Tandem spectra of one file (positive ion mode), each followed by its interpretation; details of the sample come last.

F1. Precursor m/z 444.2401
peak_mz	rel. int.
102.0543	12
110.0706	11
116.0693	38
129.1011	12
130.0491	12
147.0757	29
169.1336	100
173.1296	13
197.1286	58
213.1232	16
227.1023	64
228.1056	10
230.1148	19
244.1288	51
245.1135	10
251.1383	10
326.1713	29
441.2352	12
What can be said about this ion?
C19H34N5O7+; most likely C19H33N5O7 as [M+H]+. No structure assigned. RT = 2.3 min.
Annotated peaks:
  326.1713 = C15H24N3O5+
  251.1383 = C13H19N2O3+
  245.1135 = C10H17N2O5+
  244.1288 = C10H18N3O4+
  227.1023 = C10H15N2O4+
  213.1232 = C10H17N2O3+
  197.1286 = C10H17N2O2+
  173.1296 = C13H17+
  169.1336 = C9H17N2O+
  147.0757 = C5H11N2O3+
  130.0491 = C5H8NO3+
  129.1011 = C6H13N2O+
  116.0693 = C5H10NO2+
  110.0706 = C5H8N3+
  102.0543 = C4H8NO2+

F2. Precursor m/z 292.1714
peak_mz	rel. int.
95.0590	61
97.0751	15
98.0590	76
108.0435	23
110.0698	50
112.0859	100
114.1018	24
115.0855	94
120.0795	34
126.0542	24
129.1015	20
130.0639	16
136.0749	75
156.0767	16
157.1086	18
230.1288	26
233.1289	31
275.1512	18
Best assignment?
Low-mass fragments fit 115.0855 C5H11N2O+. RT = 2.3 min

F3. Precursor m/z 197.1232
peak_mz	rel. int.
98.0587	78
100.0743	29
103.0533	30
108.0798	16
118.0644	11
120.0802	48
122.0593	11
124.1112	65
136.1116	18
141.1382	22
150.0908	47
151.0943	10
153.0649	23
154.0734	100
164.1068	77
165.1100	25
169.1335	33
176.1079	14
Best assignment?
Low-mass fragments fit 141.1382 C8H17N2+. RT = 2.3 min

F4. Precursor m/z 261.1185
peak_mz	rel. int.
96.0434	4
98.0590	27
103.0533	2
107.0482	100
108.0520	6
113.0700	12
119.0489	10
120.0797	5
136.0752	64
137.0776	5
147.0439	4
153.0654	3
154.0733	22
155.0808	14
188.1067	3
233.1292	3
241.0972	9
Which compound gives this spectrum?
Likely cyclo(tyrosyl-prolyl), O=C1NC(Cc2ccc(O)cc2)C(=O)N2CCCC12 or a close isomer (C14H16N2O3, [M+H]+). RT = 2.3 min.
Annotated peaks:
  155.0808 = C7H11N2O2+
  136.0752 = C8H10NO+
  119.0489 = C8H7O+
  113.0700 = C5H9N2O+
  107.0482 = C7H7O+
  98.0590 = C5H8NO+
Structure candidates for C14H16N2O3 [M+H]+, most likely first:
  cyclo(tyrosyl-prolyl), O=C1NC(Cc2ccc(O)cc2)C(=O)N2CCCC12, p=87%
  O=C1NC2CCCN(C2=O)C1Cc1ccc(O)cc1, p=4%
  something else, p=9%

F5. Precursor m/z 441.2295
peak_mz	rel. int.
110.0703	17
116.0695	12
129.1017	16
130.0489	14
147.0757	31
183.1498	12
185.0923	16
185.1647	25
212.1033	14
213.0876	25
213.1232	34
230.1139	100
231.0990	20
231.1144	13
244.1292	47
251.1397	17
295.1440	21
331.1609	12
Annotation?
C20H33N4O7+; most likely C20H32N4O7 as [M+H]+. No structure assigned. This scan alone may not settle the call. RT = 2.4 min.
Annotated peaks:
  295.1440 = C18H19N2O2+
  231.0990 = C14H15O3+
  213.1232 = C10H17N2O3+
  185.1647 = C10H21N2O+
  185.0923 = C8H13N2O3+
  183.1498 = C10H19N2O+
  147.0757 = C5H11N2O3+
  130.0489 = C5H8NO3+
  129.1017 = C6H13N2O+
  116.0695 = C5H10NO2+
  110.0703 = C5H8N3+

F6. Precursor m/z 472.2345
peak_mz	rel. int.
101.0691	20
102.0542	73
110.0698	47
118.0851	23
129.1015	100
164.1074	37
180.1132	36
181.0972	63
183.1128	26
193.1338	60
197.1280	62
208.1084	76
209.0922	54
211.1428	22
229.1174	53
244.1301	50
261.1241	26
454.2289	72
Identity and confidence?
Low-mass fragments fit 118.0851 C5H12NO2+, 102.0542 C4H8NO2+, 101.0691 C4H9N2O+. RT = 2.4 min

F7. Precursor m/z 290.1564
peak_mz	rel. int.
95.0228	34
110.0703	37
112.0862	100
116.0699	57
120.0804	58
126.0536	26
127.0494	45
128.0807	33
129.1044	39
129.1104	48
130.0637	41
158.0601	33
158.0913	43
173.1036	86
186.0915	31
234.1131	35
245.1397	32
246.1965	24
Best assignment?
Low-mass fragments fit 116.0699 C5H10NO2+. Formula candidates: C13H24NO6+, score 0.24. RT = 2.4 min

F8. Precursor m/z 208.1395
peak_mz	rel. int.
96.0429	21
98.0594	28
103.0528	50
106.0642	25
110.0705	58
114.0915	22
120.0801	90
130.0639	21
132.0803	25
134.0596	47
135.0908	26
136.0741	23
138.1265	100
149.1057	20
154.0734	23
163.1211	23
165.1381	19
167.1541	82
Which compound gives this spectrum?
No annotation. RT = 2.5 min

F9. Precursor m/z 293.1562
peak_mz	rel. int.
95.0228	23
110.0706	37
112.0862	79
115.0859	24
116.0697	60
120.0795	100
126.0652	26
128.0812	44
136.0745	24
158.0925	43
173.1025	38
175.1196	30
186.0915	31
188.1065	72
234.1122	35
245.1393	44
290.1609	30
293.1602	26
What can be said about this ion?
Low-mass fragments fit 116.0697 C5H10NO2+, 115.0859 C5H11N2O+. RT = 2.5 min

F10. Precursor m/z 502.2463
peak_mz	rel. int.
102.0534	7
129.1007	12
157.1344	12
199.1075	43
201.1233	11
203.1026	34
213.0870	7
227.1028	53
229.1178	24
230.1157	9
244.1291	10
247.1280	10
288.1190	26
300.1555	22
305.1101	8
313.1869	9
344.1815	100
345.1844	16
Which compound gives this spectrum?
C21H36N5O9+; most likely C21H35N5O9 as [M+H]+. No structure assigned. RT = 2.5 min.
Annotated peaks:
  305.1101 = C10H17N4O7+
  288.1190 = C11H18N3O6+
  247.1280 = C10H19N2O5+
  230.1157 = C14H16NO2+
  229.1178 = C10H17N2O4+
  213.0870 = C9H13N2O4+
  203.1026 = C8H15N2O4+
  201.1233 = C9H17N2O3+
  199.1075 = C9H15N2O3+
  157.1344 = C8H17N2O+
  129.1007 = C6H13N2O+
  102.0534 = C4H8NO2+
Structure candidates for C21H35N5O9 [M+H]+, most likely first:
  CC(N)C(=O)NC(CO)C(=O)N1CCCC1C(=O)NC(CCC(=O)O)C(=O)NC(C(=O)O)C(C)C (in silico), p=10%
  something else, p=90%

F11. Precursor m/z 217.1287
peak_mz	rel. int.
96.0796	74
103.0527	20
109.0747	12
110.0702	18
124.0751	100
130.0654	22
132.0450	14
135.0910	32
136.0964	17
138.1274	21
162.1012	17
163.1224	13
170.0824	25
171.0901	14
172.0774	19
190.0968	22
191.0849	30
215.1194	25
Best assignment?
Low-mass fragments fit 138.1274 C9H16N+. RT = 2.5 min

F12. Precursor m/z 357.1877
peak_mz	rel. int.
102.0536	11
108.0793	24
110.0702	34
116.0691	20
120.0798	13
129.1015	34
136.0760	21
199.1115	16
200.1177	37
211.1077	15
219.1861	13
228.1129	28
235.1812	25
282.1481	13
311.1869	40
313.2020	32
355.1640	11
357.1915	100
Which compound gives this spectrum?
Low-mass fragments fit 116.0691 C5H10NO2+, 102.0536 C4H8NO2+. RT = 2.5 min

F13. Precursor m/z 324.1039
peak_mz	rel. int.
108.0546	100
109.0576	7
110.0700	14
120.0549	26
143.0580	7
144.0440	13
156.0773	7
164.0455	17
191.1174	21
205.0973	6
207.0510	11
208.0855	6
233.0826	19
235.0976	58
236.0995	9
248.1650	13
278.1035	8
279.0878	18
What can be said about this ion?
Likely calcium adduct ion: CaC15H24O3S+. RT = 2.5 min

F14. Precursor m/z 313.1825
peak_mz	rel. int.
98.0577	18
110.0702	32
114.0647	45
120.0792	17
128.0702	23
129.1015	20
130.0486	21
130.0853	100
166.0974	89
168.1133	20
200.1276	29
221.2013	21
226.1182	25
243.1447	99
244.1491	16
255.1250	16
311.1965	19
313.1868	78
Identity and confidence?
Unassigned. RT = 2.6 min

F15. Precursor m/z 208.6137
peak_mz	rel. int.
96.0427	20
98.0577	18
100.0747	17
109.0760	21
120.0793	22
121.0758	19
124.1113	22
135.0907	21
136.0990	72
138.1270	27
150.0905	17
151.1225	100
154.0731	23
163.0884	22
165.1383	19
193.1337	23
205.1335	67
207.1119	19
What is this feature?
No confident match or formula. RT = 2.6 min

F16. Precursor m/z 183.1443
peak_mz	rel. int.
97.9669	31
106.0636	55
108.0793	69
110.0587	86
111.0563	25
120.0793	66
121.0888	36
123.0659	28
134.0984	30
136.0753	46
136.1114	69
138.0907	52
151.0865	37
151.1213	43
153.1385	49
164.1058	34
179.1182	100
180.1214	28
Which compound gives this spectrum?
No confident match or formula. RT = 2.6 min

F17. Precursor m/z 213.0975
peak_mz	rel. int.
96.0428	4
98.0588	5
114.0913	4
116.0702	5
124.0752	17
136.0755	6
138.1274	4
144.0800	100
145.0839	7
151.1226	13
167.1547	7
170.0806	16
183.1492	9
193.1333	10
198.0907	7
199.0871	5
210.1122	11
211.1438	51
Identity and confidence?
Unassigned. RT = 2.7 min

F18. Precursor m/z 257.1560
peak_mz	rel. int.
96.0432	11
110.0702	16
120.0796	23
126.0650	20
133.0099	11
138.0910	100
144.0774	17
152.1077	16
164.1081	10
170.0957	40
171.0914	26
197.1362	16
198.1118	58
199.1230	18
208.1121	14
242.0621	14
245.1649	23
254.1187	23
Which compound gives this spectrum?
Neutral losses: C2H4O2 to 197.1362. RT = 2.8 min

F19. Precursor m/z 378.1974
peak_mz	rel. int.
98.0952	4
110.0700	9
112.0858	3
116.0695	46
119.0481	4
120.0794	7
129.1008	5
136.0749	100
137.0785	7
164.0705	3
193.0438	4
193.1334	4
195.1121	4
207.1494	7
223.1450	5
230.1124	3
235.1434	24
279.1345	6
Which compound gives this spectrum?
Likely Tyr-Val-Pro, CC(C)C(NC(=O)C(N)Cc1ccc(O)cc1)C(=O)N1CCCC1C(=O)O or a close isomer (C19H27N3O5, [M+H]+). Class: Carboxylic acids and derivatives. RT = 2.8 min.
Annotated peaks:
  235.1434 = C13H19N2O2+
  207.1494 = C12H19N2O+
  193.1334 = C11H17N2O+
  136.0749 = C8H10NO+
  129.1008 = C6H13N2O+
  116.0695 = C5H10NO2+
  110.0700 = C5H8N3+
Structure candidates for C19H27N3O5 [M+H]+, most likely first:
  Tyr-Val-Pro, CC(C)C(NC(=O)C(N)Cc1ccc(O)cc1)C(=O)N1CCCC1C(=O)O, p=73%
  something else, p=27%

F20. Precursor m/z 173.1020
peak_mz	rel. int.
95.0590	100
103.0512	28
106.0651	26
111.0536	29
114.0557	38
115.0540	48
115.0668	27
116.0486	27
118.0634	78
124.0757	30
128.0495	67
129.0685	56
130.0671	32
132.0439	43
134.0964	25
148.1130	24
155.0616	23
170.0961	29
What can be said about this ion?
Low-mass fragments fit 114.0557 C5H8NO2+. RT = 2.9 min

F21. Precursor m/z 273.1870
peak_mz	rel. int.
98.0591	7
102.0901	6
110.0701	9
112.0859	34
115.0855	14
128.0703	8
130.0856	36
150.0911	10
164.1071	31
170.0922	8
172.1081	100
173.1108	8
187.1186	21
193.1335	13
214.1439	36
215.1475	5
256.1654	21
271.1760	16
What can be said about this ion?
C12H25N4O3+; most likely C12H24N4O3 as [M+H]+. No structure assigned. RT = 2.9 min.
Annotated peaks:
  256.1654 = C12H22N3O3+ (NH3 lost)
  214.1439 = C11H20NO3+ (CH5N3 lost)
  193.1335 = C11H17N2O+ (CH8N2O2 lost)
  187.1186 = C7H15N4O2+ (C5H10O lost)
  172.1081 = C7H14N3O2+
  170.0922 = C7H12N3O2+
  164.1071 = C10H14NO+
  150.0911 = C9H12NO+
  130.0856 = C6H12NO2+
  128.0703 = C6H10NO2+
  115.0855 = C5H11N2O+
  112.0859 = C5H10N3+
  110.0701 = C5H8N3+
  102.0901 = C5H12NO+
  98.0591 = C5H8NO+

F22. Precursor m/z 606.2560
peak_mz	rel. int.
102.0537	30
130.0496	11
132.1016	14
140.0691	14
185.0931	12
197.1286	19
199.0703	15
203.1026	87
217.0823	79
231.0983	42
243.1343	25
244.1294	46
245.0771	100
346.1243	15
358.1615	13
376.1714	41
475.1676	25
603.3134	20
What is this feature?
C24H40N5O13+; most likely C24H39N5O13 as [M+H]+. No structure assigned. RT = 3.0 min.
Annotated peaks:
  358.1615 = C15H24N3O7+
  346.1243 = C13H20N3O8+
  203.1026 = C8H15N2O4+
  199.0703 = C8H11N2O4+
  197.1286 = C10H17N2O2+
  140.0691 = C7H10NO2+
  132.1016 = C6H14NO2+
  130.0496 = C5H8NO3+
  102.0537 = C4H8NO2+

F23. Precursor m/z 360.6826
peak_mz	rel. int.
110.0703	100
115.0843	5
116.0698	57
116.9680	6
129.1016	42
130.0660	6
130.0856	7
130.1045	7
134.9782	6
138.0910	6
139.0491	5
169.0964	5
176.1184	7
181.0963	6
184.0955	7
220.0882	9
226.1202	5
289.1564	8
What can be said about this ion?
Low-mass fragments fit 116.0698 C5H10NO2+, 115.0843 C5H11N2O+. RT = 3.0 min

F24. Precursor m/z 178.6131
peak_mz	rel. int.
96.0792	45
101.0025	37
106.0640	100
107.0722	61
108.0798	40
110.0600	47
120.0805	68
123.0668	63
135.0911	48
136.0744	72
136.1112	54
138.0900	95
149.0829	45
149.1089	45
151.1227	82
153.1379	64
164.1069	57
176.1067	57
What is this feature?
Unknown. RT = 3.0 min

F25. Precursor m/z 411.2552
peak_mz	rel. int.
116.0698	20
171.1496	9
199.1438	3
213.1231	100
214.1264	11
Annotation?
Likely CC(C)C(N)C(=O)NC(C(=O)N1CCCC1C(=O)N1CCCC1C(=O)O)C(C)C or a close isomer (C20H34N4O5, [M+H]+). Class: Polypeptides. RT = 3.0 min.
Annotated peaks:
  213.1231 = C10H17N2O3+
  171.1496 = C9H19N2O+
  116.0698 = C5H10NO2+
Structure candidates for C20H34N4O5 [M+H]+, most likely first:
  CC(C)C(N)C(=O)NC(C(=O)N1CCCC1C(=O)N1CCCC1C(=O)O)C(C)C, p=78%
  something else, p=22%

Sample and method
Organism: Photorhabdus or Xenorhabdus
Acquired on: impact
Preparation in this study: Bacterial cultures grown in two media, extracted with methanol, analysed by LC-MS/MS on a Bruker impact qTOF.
Material: bacterial culture extract
Method: Bruker impact qTOF LC-MS/MS
Extract: methanol
Study: PhotoXeno Thai screen
MassIVE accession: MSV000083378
